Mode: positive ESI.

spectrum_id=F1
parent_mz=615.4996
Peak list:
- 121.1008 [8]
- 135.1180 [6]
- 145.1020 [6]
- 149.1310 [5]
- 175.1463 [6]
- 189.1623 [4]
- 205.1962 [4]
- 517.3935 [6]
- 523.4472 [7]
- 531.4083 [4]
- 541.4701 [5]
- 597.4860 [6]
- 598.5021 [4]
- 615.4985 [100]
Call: Ion formula C39H67O5+; adduct and structure open. Retention time: 10.4 min.

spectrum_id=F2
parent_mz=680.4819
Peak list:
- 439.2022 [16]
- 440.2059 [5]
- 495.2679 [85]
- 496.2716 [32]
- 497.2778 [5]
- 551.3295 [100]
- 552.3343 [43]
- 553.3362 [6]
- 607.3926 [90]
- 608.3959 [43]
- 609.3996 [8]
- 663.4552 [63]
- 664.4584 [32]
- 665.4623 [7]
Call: [M+NH4]+ of C42H63O4P, probably Tris(2,4-di-tert-butylphenyl)phosphate, CC(C)(C)c1ccc(OP(=O)(Oc2ccc(C(C)(C)C)cc2C(C)(C)C)Oc2ccc(C(C)(C)C)cc2C(C)(C)C)c(C(C)(C)C)c1. Likely class: Organic phosphoric acids and derivatives. Retention time: 11.8 min.
Structure candidates for C42H63O4P [M+NH4]+, most likely first: Tris(2,4-di-tert-butylphenyl)phosphate, CC(C)(C)c1ccc(OP(=O)(Oc2ccc(C(C)(C)C)cc2C(C)(C)C)Oc2ccc(C(C)(C)C)cc2C(C)(C)C)c(C(C)(C)C)c1 0.80 | not listed 0.20
Assigned peaks: 495.2679 = C30H40O4P+ | 551.3295 = C34H48O4P+ | 607.3926 = C38H56O4P+ (loss of C4H11N) | 663.4552 = C42H64O4P+ (loss of NH3)

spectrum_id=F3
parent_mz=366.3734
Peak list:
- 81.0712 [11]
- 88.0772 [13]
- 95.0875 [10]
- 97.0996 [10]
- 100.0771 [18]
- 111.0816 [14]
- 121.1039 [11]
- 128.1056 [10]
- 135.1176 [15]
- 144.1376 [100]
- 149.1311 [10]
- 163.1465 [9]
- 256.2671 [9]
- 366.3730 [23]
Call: Ion C24H48NO+, likely [M+H]+ of C24H47NO; structure open. This scan alone may not settle the call. Retention time: 10.3 min.
Assigned peaks: 111.0816 = C7H11O+ | 135.1176 = C10H15+ | 144.1376 = C8H18NO+ | 366.3730 = precursor

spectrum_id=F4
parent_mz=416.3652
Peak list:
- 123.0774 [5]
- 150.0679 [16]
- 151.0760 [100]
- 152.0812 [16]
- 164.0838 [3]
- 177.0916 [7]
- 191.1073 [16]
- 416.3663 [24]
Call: Small ions: 151.0760 C9H11O2+. Candidate ion formulas, none certain: C24H51NO2P+, score 0.17. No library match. Retention time: 10.8 min.

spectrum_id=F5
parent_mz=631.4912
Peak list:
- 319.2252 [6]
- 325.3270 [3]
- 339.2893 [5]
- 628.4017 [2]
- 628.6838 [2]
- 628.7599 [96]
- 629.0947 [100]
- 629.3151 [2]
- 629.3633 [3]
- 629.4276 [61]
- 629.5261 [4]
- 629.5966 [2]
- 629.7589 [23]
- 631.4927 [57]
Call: Tentative composition C37H68NaO6+. Some main peaks are unassigned, so the spectrum may be mixed. Retention time: 11.1 min.

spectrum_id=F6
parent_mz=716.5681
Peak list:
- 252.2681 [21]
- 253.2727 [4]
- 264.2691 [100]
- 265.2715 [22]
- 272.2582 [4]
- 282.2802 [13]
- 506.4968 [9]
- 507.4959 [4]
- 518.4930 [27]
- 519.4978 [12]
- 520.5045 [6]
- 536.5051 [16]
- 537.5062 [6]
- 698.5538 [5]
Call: Likely the lipid HexCer 34:1;O3 (C40H77NO9, [M+H]+). Retention time: 10.3 min.
Assigned peaks: 252.2681 = C17H34N+ | 264.2691 = C18H34N+ | 272.2582 = C16H34NO2+ | 282.2802 = C18H36NO+ | 518.4930 = C34H64NO2+ | 536.5051 = C34H66NO3+

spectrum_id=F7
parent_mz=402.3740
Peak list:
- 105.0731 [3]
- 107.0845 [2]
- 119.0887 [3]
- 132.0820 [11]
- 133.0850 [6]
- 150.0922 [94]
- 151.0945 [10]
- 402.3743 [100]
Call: Tentative composition C27H48NO+. This scan alone may not settle the call. Retention time: 10.5 min.
Assigned peaks: 132.0820 = C9H10N+ | 150.0922 = C9H12NO+ | 402.3743 = precursor

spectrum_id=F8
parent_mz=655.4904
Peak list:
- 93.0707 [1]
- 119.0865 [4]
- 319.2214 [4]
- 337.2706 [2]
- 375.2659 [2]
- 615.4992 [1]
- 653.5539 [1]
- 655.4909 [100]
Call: Tentative composition C39H68NaO6+. This scan alone may not settle the call. Retention time: 10.4 min.

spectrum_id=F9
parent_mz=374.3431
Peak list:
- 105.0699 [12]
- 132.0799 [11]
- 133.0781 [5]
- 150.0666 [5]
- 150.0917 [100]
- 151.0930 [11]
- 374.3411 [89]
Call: Tentative composition C25H44NO+. Retention time: 9.9 min.
Assigned peaks: 105.0699 = C8H9+ | 150.0917 = C9H12NO+ | 374.3411 = precursor

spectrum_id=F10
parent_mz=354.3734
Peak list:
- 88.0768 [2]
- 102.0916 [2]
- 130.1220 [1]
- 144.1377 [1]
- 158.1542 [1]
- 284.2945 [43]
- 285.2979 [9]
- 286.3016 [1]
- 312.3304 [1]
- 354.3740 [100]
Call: Ion C23H48NO+, likely [M+H]+ of C23H47NO; structure open. Likely class: Fatty Acyls. Retention time: 10.1 min.
Structure candidates for C23H47NO [M+H]+, most likely first: amylamine-C18:0, CCCCCCCCCCCCCCCCCC(=O)NCCCCC 0.30 | N-(3-methylbutyl)octadecanamide, CCCCCCCCCCCCCCCCCC(=O)NCCC(C)C 0.14 | CCCCCNC(=O)CCCCCCCCCCCCCCC(C)C (in silico) 0.05 | CCCCCCCCCCCCCCCCCC(=O)NCC(C)CC (in silico) 0.04 | not listed 0.47
Assigned peaks: 88.0768 = C4H10NO+ | 102.0916 = C5H12NO+ | 284.2945 = C18H38NO+ (loss of C5H10) | 354.3740 = precursor

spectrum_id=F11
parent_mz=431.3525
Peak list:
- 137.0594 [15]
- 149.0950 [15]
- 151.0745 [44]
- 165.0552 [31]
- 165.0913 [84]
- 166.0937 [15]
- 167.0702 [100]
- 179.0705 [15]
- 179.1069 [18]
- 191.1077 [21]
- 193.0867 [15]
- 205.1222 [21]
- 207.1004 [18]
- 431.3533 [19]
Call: Tentative composition C28H47O3+. Retention time: 10.7 min.
Structure candidates for C28H46O3 [M+H]+, most likely first: CC1=C(C)C2=C(CCC(C)(CCCC(C)CCCC(C)CCCC(C)C)O2)C(=O)C1=O 0.11 | CC(=CCC1=C(O)C(C)=C(C)C(=O)C1=O)CCCC(C)CCCC(C)CCCC(C)C 0.06 | Cc1c(O)cc2c(c1C)OC(C)(CCCC(C)CCCC(C)CCCC(C)C)CC2=O 0.05 | Cc1c(O)cc2c(c1C=O)OC(C)(CCCC(C)CCCC(C)CCCC(C)C)CC2 0.03 | not listed 0.75
Assigned peaks: 137.0594 = C8H9O2+ | 165.0552 = C9H9O3+ | 165.0913 = C10H13O2+ | 167.0702 = C9H11O3+ | 179.0705 = C10H11O3+ | 179.1069 = C11H15O2+ | 191.1077 = C12H15O2+ | 193.0867 = C11H13O3+ | 205.1222 = C13H17O2+ | 431.3533 = precursor

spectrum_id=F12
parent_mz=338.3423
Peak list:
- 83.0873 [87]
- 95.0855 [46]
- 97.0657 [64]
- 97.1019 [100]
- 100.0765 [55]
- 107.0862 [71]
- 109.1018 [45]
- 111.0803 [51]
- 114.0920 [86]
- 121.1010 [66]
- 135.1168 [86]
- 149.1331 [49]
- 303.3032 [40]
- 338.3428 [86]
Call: Ion C22H44NO+, likely [M+H]+ of C22H43NO; structure open. Likely class: Fatty Acyls. Retention time: 9.7 min.
Assigned peaks: 95.0855 = C7H11+ | 97.0657 = C6H9O+ | 97.1019 = C7H13+ | 100.0765 = C5H10NO+ | 107.0862 = C8H11+ | 109.1018 = C8H13+ | 111.0803 = C7H11O+ | 114.0920 = C6H12NO+ | 121.1010 = C9H13+ | 135.1168 = C10H15+ | 149.1331 = C11H17+ | 338.3428 = precursor

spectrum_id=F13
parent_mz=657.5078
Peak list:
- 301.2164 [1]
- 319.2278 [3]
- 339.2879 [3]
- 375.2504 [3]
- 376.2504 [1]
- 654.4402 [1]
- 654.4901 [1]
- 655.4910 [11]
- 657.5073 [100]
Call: Ion formula C39H70NaO6+; adduct and structure open. Retention time: 10.8 min.

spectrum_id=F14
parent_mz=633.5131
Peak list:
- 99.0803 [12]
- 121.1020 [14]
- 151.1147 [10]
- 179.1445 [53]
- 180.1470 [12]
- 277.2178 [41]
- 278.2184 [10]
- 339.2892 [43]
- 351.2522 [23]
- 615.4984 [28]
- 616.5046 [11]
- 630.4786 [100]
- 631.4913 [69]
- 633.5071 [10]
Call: Small ions: 121.1020 C9H13+, 99.0803 C6H11O+. No confident formula. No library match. Retention time: 10.9 min.

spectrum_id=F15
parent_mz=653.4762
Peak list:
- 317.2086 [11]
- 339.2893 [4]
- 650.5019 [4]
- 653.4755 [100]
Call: Tentative composition C39H66NaO6+. Retention time: 10.5 min.
Assigned peaks: 317.2086 = C18H30NaO3+ | 339.2893 = C21H39O3+ | 653.4755 = precursor

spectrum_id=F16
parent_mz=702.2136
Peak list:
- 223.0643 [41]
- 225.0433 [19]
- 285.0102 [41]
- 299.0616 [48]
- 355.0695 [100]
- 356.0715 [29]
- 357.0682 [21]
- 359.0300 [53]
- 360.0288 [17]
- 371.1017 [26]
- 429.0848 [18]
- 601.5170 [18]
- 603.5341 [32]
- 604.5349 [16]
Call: Likely siloxane background ion. Retention time: 10.0 min.

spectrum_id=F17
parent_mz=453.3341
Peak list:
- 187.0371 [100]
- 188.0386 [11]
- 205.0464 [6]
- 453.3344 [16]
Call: Tentative composition C28H46NaO3+. Retention time: 10.7 min.
Structure candidates for C28H46O3 [M+Na]+, most likely first: Cc1c(O)cc2c(c1C=O)OC(C)(CCCC(C)CCCC(C)CCCC(C)C)CC2 0.11 | Cc1cc(O)c(C=O)c2c1OC(C)(CCCC(C)CCCC(C)CCCC(C)C)CC2 0.10 | CC(=O)c1c(O)ccc2c1OC(C)(CCCC(C)CCCC(C)CCCC(C)C)CC2 0.06 | CC(=O)c1cc2c(cc1O)OC(C)(CCCC(C)CCCC(C)CCCC(C)C)CC2 0.04 | not listed 0.69
Assigned peaks: 187.0371 = C9H8NaO3+ | 453.3344 = precursor

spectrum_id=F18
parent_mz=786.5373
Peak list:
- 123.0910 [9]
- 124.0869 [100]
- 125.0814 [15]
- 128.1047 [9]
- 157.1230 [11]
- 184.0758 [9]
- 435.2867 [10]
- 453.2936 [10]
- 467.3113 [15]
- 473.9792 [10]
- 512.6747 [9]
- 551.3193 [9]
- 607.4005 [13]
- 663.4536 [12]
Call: Small ions: 157.1230 C9H17O2+, 124.0869 C6H10N3+. No confident formula. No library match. Retention time: 11.8 min.

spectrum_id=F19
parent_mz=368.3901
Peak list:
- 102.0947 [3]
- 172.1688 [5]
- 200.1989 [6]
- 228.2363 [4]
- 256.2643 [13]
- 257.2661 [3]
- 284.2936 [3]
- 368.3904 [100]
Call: Ion formula C24H50NO+; adduct and structure open. This scan alone may not settle the call. Retention time: 10.3 min.

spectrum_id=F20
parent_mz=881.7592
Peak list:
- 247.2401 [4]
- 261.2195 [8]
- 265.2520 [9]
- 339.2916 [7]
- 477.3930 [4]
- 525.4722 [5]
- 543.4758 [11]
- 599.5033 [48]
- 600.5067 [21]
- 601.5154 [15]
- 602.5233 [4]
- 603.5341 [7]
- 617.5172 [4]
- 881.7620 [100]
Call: Ion C57H101O6+, likely [M+H]+ of C57H100O6; structure open. Retention time: 10.4 min.

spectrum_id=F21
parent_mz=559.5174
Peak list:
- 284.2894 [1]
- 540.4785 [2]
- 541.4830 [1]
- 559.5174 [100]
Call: Ion formula C34H68N2NaO2+; adduct and structure open. Another ion of the same compound would help confirm this. Retention time: 11.9 min.

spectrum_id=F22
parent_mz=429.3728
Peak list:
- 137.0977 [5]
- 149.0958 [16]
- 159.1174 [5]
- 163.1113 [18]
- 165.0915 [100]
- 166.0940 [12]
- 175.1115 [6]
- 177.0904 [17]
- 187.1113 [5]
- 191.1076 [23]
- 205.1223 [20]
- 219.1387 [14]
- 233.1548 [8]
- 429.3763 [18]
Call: Ion C29H49O2+, likely [M+H]+ of C29H48O2; structure open. Likely class: Prenol lipids. Retention time: 10.5 min.
Structure candidates for C29H48O2 [M+H]+, most likely first: C=C(C)CCCC(C)CCCC(C)CCCC1(C)CCc2c(C)c(O)c(C)c(C)c2O1 0.30 | C=C(C)C(CCC(C)CCCC(C)C)CCC1(C)CCc2c(C)c(O)c(C)c(C)c2O1 0.03 | not listed 0.67
Assigned peaks: 149.0958 = C10H13O+ | 159.1174 = C12H15+ | 163.1113 = C11H15O+ | 165.0915 = C10H13O2+ | 175.1115 = C12H15O+ | 177.0904 = C11H13O2+ | 187.1113 = C13H15O+ | 191.1076 = C12H15O2+ | 205.1223 = C13H17O2+ | 219.1387 = C14H19O2+ | 233.1548 = C15H21O2+ | 429.3763 = precursor

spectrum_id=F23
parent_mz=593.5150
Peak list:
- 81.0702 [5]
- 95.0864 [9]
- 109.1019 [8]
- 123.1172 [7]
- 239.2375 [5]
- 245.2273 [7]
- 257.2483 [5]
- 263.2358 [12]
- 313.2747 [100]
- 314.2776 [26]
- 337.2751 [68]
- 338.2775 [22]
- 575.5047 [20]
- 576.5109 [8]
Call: Tentative composition C37H69O5+. Retention time: 10.6 min.
Assigned peaks: 81.0702 = C6H9+ | 95.0864 = C7H11+ | 109.1019 = C8H13+ | 123.1172 = C9H15+ | 239.2375 = C16H31O+ | 245.2273 = C18H29+ | 257.2483 = C16H33O2+ | 313.2747 = C19H37O3+ | 337.2751 = C21H37O3+ | 575.5047 = C37H67O4+ (loss of H2O)

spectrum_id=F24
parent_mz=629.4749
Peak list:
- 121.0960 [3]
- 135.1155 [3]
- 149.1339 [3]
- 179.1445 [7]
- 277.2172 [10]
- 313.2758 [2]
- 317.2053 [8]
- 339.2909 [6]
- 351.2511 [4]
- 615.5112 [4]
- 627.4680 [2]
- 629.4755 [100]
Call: Ion formula C37H66NaO6+; adduct and structure open. This scan alone may not settle the call. Retention time: 10.9 min.

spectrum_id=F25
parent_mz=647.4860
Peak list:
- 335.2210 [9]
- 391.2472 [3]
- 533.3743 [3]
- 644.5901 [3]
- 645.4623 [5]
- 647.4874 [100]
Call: Tentative composition C37H68NaO7+. Retention time: 10.3 min.
Assigned peaks: 335.2210 = C18H32NaO4+ | 391.2472 = C21H36NaO5+ | 647.4874 = precursor

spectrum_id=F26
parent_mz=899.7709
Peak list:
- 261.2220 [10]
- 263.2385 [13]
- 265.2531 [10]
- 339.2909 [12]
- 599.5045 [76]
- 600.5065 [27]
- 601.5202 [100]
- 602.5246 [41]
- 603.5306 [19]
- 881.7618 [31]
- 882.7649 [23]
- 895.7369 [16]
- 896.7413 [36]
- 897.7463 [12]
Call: Tentative composition C57H103O7+. Retention time: 10.4 min.
Assigned peaks: 261.2220 = C18H29O+ | 265.2531 = C18H33O+ | 339.2909 = C21H39O3+ | 599.5045 = C39H67O4+ | 601.5202 = C39H69O4+ | 881.7618 = C57H101O6+ (loss of H2O)

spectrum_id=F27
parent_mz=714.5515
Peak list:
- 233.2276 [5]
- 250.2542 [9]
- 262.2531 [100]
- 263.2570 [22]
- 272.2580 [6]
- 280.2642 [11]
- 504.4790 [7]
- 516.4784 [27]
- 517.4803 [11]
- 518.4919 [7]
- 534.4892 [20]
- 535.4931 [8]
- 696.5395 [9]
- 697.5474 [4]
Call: A weak lead: HexCer 34:2;O3, C40H75NO9, [M+H]+. Retention time: 10.0 min.
Assigned peaks: 233.2276 = C17H29+ | 250.2542 = C17H32N+ | 262.2531 = C18H32N+ | 272.2580 = C16H34NO2+ | 280.2642 = C18H34NO+ | 504.4790 = C33H62NO2+ | 516.4784 = C34H62NO2+ | 534.4892 = C34H64NO3+

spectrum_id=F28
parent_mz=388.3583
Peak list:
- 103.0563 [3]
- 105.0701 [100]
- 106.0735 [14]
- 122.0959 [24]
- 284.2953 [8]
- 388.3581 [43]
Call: Tentatively N-(2-phenylethyl)octadecanamide, CCCCCCCCCCCCCCCCCC(=O)NCCc1ccccc1 or a related isomer (C26H45NO, [M+H]+). The candidate was generated in silico. Likely class: Fatty Acyls. Retention time: 9.9 min.
Structure candidates for C26H45NO [M+H]+, most likely first: N-(2-phenylethyl)octadecanamide, CCCCCCCCCCCCCCCCCC(=O)NCCc1ccccc1 (in silico) 0.67 | not listed 0.33
Assigned peaks: 105.0701 = C8H9+ | 122.0959 = C8H12N+ | 284.2953 = C18H38NO+ | 388.3581 = precursor

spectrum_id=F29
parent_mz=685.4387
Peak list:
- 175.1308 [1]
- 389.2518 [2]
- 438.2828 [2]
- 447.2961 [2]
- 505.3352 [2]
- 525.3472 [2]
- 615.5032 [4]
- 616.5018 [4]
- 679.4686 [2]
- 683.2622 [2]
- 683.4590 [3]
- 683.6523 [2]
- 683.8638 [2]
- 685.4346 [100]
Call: Tentative composition C37H67O7P2+. This scan alone may not settle the call. Retention time: 11.9 min.

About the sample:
Source given for the study: food metagenome
Mass spectrometer: maXis
Sample: food description: 42badult; method: C18 RP-UHPLC, positive mode LC-MS/MS, Bruker maXis Impact; extract: ethanol; material: Grain_mixtures_zoo_foods_corn_base
Data set: GFOP - Food - Plate22 grain complex
MassIVE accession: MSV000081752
